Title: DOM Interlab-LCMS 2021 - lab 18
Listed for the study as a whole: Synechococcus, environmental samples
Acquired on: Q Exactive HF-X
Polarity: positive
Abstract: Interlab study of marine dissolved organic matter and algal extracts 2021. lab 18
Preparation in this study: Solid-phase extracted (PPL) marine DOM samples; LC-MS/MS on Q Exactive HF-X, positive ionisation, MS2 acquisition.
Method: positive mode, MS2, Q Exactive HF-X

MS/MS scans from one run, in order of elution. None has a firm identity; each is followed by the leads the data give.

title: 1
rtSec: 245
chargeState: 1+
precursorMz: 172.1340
153.091,0.938
136.084,0.093
135.081,1.000
127.112,0.299 "C8H15O+ (loss of CH3NO)"
125.060,0.130
111.081,0.321 "C7H11O+ (loss of C2H7NO)"
111.044,0.113
109.102,0.640 "C8H13+ (loss of CH5NO2)"
107.086,0.430 "C8H11+ (loss of CH7NO2)"
97.065,0.092 "C6H9O+ (loss of C3H9NO)"
95.050,0.223 "C6H7O+ (loss of C3H11NO)"
93.070,0.521 "C7H9+ (loss of C2H9NO2)"
83.086,0.134 "C6H11+ (loss of C3H7NO2)"
79.055,0.091 "C6H7+ (loss of C3H11NO2)"
END
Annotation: Ion C9H18NO2+, likely [M+NH4]+ of C9H14O2; structure open. (p = 0.97)

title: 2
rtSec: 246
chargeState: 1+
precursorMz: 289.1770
273.134,0.203
227.128,0.332 "C12H19O4+ (loss of CH6N2O)"
185.117,0.154 "C10H17O3+"
176.092,0.100 "C7H14NO4+"
169.086,1.000 "C9H13O3+"
167.107,0.151 "C10H15O2+"
157.122,0.052 "C9H17O2+"
139.112,0.134 "C9H15O+"
127.076,0.248 "C7H11O2+"
121.101,0.062
111.044,0.080 "C6H7O2+"
109.065,0.110 "C7H9O+"
101.060,0.158 "C5H9O2+"
86.097,0.053 "C5H12N+"
END
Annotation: Best ion formula, uncertain: C13H25N2O5+. (p = 0.72)

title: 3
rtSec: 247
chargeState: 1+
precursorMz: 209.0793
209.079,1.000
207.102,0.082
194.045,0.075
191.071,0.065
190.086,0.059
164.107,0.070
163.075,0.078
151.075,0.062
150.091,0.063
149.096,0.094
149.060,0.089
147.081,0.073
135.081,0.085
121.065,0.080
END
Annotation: Ion formula C9H14NaO4+; adduct and structure open. This ion alone may not settle the call.

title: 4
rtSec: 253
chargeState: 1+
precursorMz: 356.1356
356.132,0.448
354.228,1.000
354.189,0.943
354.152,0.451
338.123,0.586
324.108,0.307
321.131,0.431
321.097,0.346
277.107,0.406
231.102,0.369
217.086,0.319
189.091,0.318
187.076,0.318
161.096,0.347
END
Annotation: Precursor loses H2O to 338.123, CH4O to 324.108, H2O + NH3 to 321.097.

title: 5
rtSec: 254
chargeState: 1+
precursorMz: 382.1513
382.150,0.890 "precursor"
380.242,0.374
380.208,1.000
365.125,0.389 "C18H21O8+ (loss of NH3)"
364.138,0.559 "C18H22NO7+ (loss of H2O)"
363.154,0.325
349.138,0.310
347.112,0.405 "C18H19O7+ (loss of H2O + NH3)"
319.115,0.321
304.117,0.269 "C13H20O8+•"
301.106,0.289
231.102,0.309 "C14H15O3+"
215.107,0.308 "C14H15O2+"
120.081,0.262
END
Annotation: Best ion formula, uncertain: C18H24NO8+. (p = 0.63)

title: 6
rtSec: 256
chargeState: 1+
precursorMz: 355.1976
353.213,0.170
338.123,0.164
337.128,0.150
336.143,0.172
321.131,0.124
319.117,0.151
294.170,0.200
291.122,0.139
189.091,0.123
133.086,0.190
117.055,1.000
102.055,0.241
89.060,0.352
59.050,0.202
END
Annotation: Ion formula C15H31O9+; adduct and structure open. This ion alone may not settle the call.

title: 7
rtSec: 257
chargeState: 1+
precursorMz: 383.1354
381.205,1.000
381.170,0.784
367.137,0.644
366.155,0.565
366.119,0.571
365.123,0.741 "C18H21O8+ (loss of H2O)"
364.138,0.760
349.126,0.831
347.149,0.559
347.112,0.751 "C18H19O7+ (loss of 2 H2O)"
319.117,0.676 "C17H19O6+ (loss of CH2O2 + H2O)"
243.102,0.628 "C15H15O3+"
217.086,0.583 "C13H13O3+"
189.091,0.557 "C12H13O2+"
END
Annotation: Best ion formula, uncertain: C18H23O9+. (p = 0.79)

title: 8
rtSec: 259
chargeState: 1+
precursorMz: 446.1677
429.165,0.527 "C19H27NO10+•"
411.163,0.523
411.129,1.000 "C19H23O10+ (loss of H2O + NH3)"
393.118,0.687 "C19H21O9+ (loss of 2 H2O + NH3)"
391.138,0.409
365.123,0.481 "C18H21O8+ (loss of CH7NO3)"
313.107,0.476 "C18H17O5+"
305.101,0.402 "C16H17O6+"
287.091,0.424 "C16H15O5+"
213.091,0.442 "C14H13O2+"
109.065,0.435 "C7H9O+"
95.050,0.408 "C6H7O+"
86.097,0.783 "C5H12N+"
72.081,0.486 "C4H10N+"
END
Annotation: Best ion formula, uncertain: C19H28NO11+. (p = 0.54)

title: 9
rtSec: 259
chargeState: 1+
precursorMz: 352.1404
352.139,1.000 "precursor"
350.232,0.543
350.197,0.644
350.158,0.500
350.121,0.241
334.128,0.464 "C17H20NO6+ (loss of H2O)"
333.145,0.267
320.113,0.244 "C16H18NO6+ (loss of CH4O)"
319.131,0.371
292.117,0.246 "C15H18NO5+ (loss of C2H4O2)"
231.102,0.251 "C14H15O3+"
217.086,0.246 "C13H13O3+"
189.091,0.238 "C12H13O2+"
173.096,0.243 "C12H13O+"
END
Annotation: Best ion formula, uncertain: C17H22NO7+. (p = 0.82)

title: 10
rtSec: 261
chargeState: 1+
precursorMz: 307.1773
292.118,0.126
246.112,0.045 "C14H16NO3+ (loss of CH7N3)"
232.097,0.049 "C13H14NO3+ (loss of C2H9N3)"
196.097,0.094 "C10H14NO3+"
186.092,0.071 "C12H12NO+"
181.105,0.087
180.102,0.915 "C10H14NO2+"
163.075,0.076 "C10H11O2+"
130.050,0.056 "C5H8NO3+"
121.084,0.069
121.065,0.063 "C8H9O+"
120.081,1.000 "C8H10N+"
86.097,0.103 "C5H12N+"
84.045,0.139 "C4H6NO+"
END
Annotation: Best ion formula, uncertain: C15H23N4O3+. (p = 0.54)

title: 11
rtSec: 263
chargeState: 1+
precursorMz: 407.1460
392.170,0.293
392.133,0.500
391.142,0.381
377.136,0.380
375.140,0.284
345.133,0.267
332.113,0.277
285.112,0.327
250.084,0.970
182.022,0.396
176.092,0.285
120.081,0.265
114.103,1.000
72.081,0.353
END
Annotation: Precursor loses CH2O to 377.136, C2H5NO2 to 332.113. Small ions: 120.081 C8H10N+, 72.081 C4H10N+. Often a marker: 120.081 (phenylalanine immonium); isomers are possible.

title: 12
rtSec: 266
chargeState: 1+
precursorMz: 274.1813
274.180,1.000 "precursor"
272.165,0.073
230.118,0.144 "C14H16NO2+ (loss of C3H8)"
229.122,0.059 "C15H17O2+ (loss of C2H7N)"
229.086,0.049
227.107,0.048
215.107,0.054 "C14H15O2+ (loss of C3H9N)"
213.091,0.061
204.138,0.056 "C13H18NO+ (loss of C4H6O)"
201.091,0.051 "C13H13O2+ (loss of C4H11N)"
187.112,0.046 "C13H15O+ (loss of C4H9NO)"
187.076,0.047 "C12H11O2+ (loss of C5H13N)"
185.096,0.051 "C13H13O+ (loss of C4H11NO)"
122.060,0.059 "C7H8NO+"
END
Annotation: Best ion formula, uncertain: C17H24NO2+. (p = 0.85).
Possible structures (probability): Cc1c2c(c(C3(CN)CC3)c3c1OC(C)C3)OC(C)C2 as [M+H]+, p=0.04; 7-hydroxy-4-methyl-9a-propyl-2,9-dihydro-1H-fluoren-3-one, CCCC12CCC(=O)C(C)=C1c1ccc(O)cc1C2 as [M+NH4]+, p=0.04; CC(C)C(=O)NCCC1CCc2ccc3c(c21)CCO3 as [M+H]+, p=0.03; other, p=0.89

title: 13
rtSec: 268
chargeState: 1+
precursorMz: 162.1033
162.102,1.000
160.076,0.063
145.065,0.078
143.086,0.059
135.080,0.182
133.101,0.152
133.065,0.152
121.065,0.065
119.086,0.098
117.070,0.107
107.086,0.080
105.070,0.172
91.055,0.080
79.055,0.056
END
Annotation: Best ion formula, uncertain: C9H12N3+. This spectrum alone may not be enough to confirm it.

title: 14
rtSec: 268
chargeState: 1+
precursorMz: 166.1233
166.123,1.000 "precursor"
164.144,0.154
149.096,0.061 "C10H13O+ (loss of NH3)"
147.081,0.045
137.060,0.076
123.081,0.062 "C8H11O+ (loss of C2H5N)"
121.101,0.067
119.086,0.062 "C9H11+ (loss of CH5NO)"
109.065,0.060 "C7H9O+ (loss of C3H7N)"
107.086,0.083 "C8H11+ (loss of C2H5NO)"
107.050,0.055 "C7H7O+ (loss of C3H9N)"
105.070,0.054 "C8H9+ (loss of C2H7NO)"
93.070,0.052 "C7H9+ (loss of C3H7NO)"
84.960,0.085
END
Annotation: Best ion formula, uncertain: C10H16NO+. (p = 0.86)

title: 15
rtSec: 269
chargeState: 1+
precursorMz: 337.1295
337.126,0.788 "precursor"
335.204,0.823
335.163,0.971
320.148,0.622
320.113,1.000
319.118,0.461 "C17H19O6+ (loss of H2O)"
318.131,0.492
306.097,0.462
292.118,0.489
273.111,0.492 "C16H17O4+ (loss of CH2O2 + H2O)"
231.102,0.621 "C14H15O3+"
217.086,0.506 "C13H13O3+"
189.091,0.440 "C12H13O2+"
173.096,0.587 "C12H13O+"
END
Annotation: Ion C17H21O7+, likely [M+H]+ of C17H20O7; structure open. (p = 0.84)

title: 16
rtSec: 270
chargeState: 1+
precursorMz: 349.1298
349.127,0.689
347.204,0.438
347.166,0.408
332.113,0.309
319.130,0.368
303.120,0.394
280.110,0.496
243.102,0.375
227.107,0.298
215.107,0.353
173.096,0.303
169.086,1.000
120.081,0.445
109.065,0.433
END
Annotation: Precursor loses C6H8O6 to 173.096. Small ions: 120.081 C8H10N+, 109.065 C7H9O+. Often a marker: 120.081 (phenylalanine immonium); isomers are possible.

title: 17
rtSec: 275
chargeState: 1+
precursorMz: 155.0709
155.070,0.368 "precursor"
153.091,0.267
153.055,0.173
137.060,0.090 "C8H9O2+ (loss of H2O)"
135.081,0.141
123.044,0.102 "C7H7O2+ (loss of CH4O)"
113.964,0.455
111.081,0.258 "C7H11O+ (loss of CO2)"
109.102,0.091
109.065,1.000 "C7H9O+ (loss of CH2O2)"
107.086,0.127
95.050,0.236 "C6H7O+ (loss of C2H4O2)"
93.070,0.252 "C7H9+ (loss of CH2O3)"
72.938,0.147
END
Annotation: Ion C8H11O3+, likely [M+H]+ of C8H10O3; structure open. (p = 0.72)

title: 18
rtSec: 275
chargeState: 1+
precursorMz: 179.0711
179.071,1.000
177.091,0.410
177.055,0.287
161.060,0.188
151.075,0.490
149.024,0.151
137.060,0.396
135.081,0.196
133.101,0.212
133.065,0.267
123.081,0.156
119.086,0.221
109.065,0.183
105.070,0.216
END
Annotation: Precursor loses CO to 151.075, C2H2O to 137.060, CH2O2 to 133.065, C2H2O3 to 105.070. Small ions: 119.086 C9H11+, 109.065 C7H9O+, 105.070 C8H9+.

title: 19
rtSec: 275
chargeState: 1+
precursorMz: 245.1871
245.186,0.154 "precursor"
229.107,0.082
215.091,0.067
201.091,0.069
199.112,0.071
197.081,0.601
185.096,0.073
179.070,0.135
169.086,0.586
157.101,0.068
151.075,0.171
146.118,0.787 "C7H16NO2+ (loss of C5H9NO)"
86.097,0.276 "C5H12N+"
72.081,1.000 "C4H10N+"
END
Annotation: Ion C12H25N2O3+, likely [M+H]+ of C12H24N2O3; structure open. A better scan would help confirm this. (p = 0.76)

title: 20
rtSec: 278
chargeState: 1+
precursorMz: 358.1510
356.220,0.535
341.121,0.557
323.112,1.000 "C16H19O7+ (loss of H2O + NH3)"
313.143,0.795
297.113,0.607
295.117,0.688 "C15H19O6+ (loss of CH5NO2)"
277.106,0.577
271.096,0.563
267.101,0.565
255.101,0.574
253.121,0.614
205.086,0.542 "C12H13O3+"
201.091,0.553 "C13H13O2+"
173.096,0.572 "C12H13O+"
END
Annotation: Best ion formula, uncertain: C16H24NO8+. (p = 0.57).
Possible structures for C16H20O8 [M+NH4]+ (probability): COC(=O)C(O)C12CC(O)C3(O)C(=O)OCC3(C)C1=CC(=O)C2C, p=0.10; other, p=0.90

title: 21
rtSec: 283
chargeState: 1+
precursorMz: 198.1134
198.113,0.082 "precursor"
196.133,0.051
182.045,0.037
179.107,0.242
167.090,0.082
167.070,0.038
166.086,1.000 "C9H12NO2+ (loss of CH4O)"
161.096,0.062
140.034,0.045 "C6H6NO3+ (loss of C4H10)"
138.091,0.173 "C8H12NO+ (loss of C2H4O2)"
137.060,0.042 "C8H9O2+ (loss of C2H7NO)"
135.117,0.103
133.101,0.066
107.086,0.072 "C8H11+ (loss of C2H5NO3)"
END
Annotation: Ion C10H16NO3+, likely [M+H]+ of C10H15NO3; structure open. (p = 0.85)

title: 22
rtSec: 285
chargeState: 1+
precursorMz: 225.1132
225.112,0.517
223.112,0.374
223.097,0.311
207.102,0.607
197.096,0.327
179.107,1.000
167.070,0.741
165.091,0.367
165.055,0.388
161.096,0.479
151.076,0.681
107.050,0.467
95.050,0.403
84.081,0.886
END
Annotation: Precursor loses H2O to 207.102, CH2O2 to 179.107, C2H4O2 to 165.091, CH2O2 + H2O to 161.096. Small ions: 107.050 C7H7O+, 95.050 C6H7O+, 84.081 C5H10N+. Often a marker: 84.081 (lysine or pipecolate immonium); isomers are possible.

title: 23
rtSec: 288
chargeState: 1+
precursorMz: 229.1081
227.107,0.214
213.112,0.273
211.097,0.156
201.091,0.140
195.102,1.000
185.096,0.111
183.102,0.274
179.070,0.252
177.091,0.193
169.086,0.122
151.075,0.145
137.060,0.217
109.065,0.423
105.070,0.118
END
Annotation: Ion C11H17O5+, likely [M+H]+ of C11H16O5; structure open.

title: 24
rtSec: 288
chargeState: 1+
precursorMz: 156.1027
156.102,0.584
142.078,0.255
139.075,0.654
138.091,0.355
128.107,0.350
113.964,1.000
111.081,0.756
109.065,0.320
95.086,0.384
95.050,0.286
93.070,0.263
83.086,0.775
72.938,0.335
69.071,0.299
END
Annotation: Precursor loses NH3 to 139.075, H2O to 138.091, CO to 128.107, CH3NO to 111.081. Small ions: 111.081 C7H11O+, 109.065 C7H9O+, 95.086 C7H11+, 95.050 C6H7O+, 93.070 C7H9+, 83.086 C6H11+, 69.071 C5H9+.

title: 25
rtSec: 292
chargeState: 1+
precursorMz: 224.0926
224.092,1.000 "precursor"
222.149,0.223
196.097,0.499 "C10H14NO3+ (loss of CO)"
192.065,0.680 "C10H10NO3+ (loss of CH4O)"
165.091,0.172 "C10H13O2+ (loss of CHNO2)"
165.055,0.127 "C9H9O3+ (loss of C2H5NO)"
164.071,0.245 "C9H10NO2+ (loss of C2H4O2)"
163.075,0.177 "C10H11O2+ (loss of CH3NO2)"
149.023,0.156 "C8H5O3+ (loss of C3H9NO)"
136.076,0.120 "C8H10NO+ (loss of C3H4O3)"
135.081,0.149 "C9H11O+ (loss of C2H3NO3)"
131.107,0.143
73.065,0.555 "C4H9O+"
59.050,0.234 "C3H7O+"
END
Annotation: Ion C11H14NO4+, likely [M+H]+ of C11H13NO4; structure open. (p = 0.84)

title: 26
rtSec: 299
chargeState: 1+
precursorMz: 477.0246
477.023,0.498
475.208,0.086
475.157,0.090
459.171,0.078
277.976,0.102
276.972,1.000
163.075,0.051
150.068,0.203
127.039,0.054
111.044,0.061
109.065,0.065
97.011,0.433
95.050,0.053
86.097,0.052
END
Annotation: Small ions: 109.065 C7H9O+, 95.050 C6H7O+, 86.097 C5H12N+.

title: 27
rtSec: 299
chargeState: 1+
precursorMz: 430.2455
430.245,0.398 "precursor"
395.134,0.092
349.127,0.055
335.111,0.050
289.107,0.041
217.127,0.086
216.123,1.000 "C10H18NO4+"
176.092,0.049 "C7H14NO4+"
163.076,0.041 "C10H11O2+"
159.065,0.172 "C7H11O4+"
123.117,0.229 "C9H15+"
115.039,0.089 "C5H7O3+"
99.045,0.039
81.070,0.073 "C6H9+"
END
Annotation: [M+H]+ of C21H35NO8; a weak lead is COC(=O)CCC(=O)OCCN1C(C)(C)CC(OC(=O)CCC(=O)OC)CC1(C)C or something close to it. Likely class: Carboxylic acids and derivatives. (p = 0.52).
Possible structures for C21H35NO8 [M+H]+ (probability): COC(=O)CCC(=O)OCCN1C(C)(C)CC(OC(=O)CCC(=O)OC)CC1(C)C, p=0.27; CC1(C)CC(OC(=O)CCCC(=O)O)CC(C)(C)N1CCOC(=O)CCCC(=O)O (in silico), p=0.03; other, p=0.70

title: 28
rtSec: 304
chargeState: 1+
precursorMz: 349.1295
349.127,0.709 "precursor"
347.202,0.221
331.115,0.204
317.114,1.000
316.191,0.374
303.121,0.244
287.126,0.202
243.102,0.243 "C15H15O3+"
231.102,0.247 "C14H15O3+"
215.107,0.246 "C14H15O2+"
201.091,0.211 "C13H13O2+"
189.091,0.218 "C12H13O2+"
173.096,0.202 "C12H13O+"
96.081,0.296
END
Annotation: Best ion formula, uncertain: C18H21O7+. (p = 0.85).
Possible structures for C18H20O7 [M+H]+ (probability): Roseopurpurin C, COC1(C)C(O)C(=O)C(C)=C2OC(=O)c3c(C)cc(O)c(C)c3OC21, p=0.20; other, p=0.80

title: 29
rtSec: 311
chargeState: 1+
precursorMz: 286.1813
286.180,1.000 "precursor"
241.122,0.043 "C16H17O2+ (loss of C2H7N)"
239.107,0.029
239.091,0.041
227.107,0.051 "C15H15O2+ (loss of C3H9N)"
227.071,0.028
226.159,0.033 "C16H20N+ (loss of C2H4O2)"
225.091,0.035
213.091,0.033 "C14H13O2+ (loss of C4H11N)"
211.112,0.026 "C15H15O+ (loss of C3H9NO)"
199.112,0.028 "C14H15O+ (loss of C4H9NO)"
197.096,0.032 "C14H13O+ (loss of C4H11NO)"
185.096,0.030 "C13H13O+"
101.060,0.028 "C5H9O2+"
END
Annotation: Best ion formula, uncertain: C18H24NO2+. (p = 0.80)
